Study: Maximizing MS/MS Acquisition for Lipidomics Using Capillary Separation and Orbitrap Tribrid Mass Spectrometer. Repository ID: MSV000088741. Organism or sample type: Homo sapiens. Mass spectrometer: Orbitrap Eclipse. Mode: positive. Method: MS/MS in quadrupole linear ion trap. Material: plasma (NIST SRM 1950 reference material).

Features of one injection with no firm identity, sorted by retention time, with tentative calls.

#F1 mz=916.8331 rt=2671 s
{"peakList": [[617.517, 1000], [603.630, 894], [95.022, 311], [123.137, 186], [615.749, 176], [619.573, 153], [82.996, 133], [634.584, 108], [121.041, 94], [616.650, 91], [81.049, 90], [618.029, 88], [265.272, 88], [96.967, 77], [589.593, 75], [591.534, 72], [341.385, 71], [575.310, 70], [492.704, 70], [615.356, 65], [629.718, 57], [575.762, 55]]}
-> Tentative composition C58H110NO6+.

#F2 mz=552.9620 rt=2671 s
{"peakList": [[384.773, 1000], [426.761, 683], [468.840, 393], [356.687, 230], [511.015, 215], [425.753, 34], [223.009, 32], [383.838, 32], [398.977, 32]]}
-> Likely inorganic or metal-containing ion. Confidence 0.65.

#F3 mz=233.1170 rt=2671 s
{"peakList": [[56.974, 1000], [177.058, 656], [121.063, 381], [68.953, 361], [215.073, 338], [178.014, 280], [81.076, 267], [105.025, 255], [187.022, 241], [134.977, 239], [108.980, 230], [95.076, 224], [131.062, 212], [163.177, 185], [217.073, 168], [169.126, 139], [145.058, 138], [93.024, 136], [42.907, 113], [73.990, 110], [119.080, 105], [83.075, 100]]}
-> Tentative composition C14H17O3+. This spectrum alone may not be enough to confirm it. Much of the strong signal is not assigned to this ion.

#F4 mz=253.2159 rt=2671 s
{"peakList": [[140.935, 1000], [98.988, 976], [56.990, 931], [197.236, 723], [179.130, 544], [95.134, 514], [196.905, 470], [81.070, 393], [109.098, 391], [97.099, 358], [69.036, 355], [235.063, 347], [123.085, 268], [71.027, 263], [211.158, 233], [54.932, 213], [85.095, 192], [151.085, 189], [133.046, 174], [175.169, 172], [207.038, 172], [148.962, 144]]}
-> Precursor loses C6H6 to 175.169. No confident formula. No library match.

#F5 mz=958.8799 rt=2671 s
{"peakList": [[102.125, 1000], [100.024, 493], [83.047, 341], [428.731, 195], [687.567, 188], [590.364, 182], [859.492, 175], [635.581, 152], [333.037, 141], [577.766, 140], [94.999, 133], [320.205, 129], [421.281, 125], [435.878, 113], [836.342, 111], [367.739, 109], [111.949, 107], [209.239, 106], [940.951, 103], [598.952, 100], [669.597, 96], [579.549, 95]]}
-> Tentative composition C61H116NO6+. Much of the strong signal is not assigned to this ion.

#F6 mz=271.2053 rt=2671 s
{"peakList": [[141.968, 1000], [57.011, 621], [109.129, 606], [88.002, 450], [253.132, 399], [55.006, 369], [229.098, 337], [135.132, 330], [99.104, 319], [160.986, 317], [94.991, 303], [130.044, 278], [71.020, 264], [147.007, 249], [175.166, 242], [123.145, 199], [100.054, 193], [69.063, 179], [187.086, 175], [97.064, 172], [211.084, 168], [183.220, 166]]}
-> No confident formula. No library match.

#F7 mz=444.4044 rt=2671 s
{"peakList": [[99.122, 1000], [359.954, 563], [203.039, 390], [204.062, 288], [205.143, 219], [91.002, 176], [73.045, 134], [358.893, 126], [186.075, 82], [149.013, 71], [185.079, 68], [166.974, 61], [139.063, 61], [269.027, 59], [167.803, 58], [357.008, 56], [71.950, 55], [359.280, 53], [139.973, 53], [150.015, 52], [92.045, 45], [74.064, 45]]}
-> Tentative composition C26H54NO4+. Much of the strong signal is not assigned to this ion.

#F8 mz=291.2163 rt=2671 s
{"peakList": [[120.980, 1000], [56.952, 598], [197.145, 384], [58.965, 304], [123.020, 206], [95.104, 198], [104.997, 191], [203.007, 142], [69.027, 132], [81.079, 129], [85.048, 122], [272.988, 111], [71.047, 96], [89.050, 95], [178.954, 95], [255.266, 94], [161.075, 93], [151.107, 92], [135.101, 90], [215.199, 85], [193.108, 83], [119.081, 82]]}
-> No confident formula. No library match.
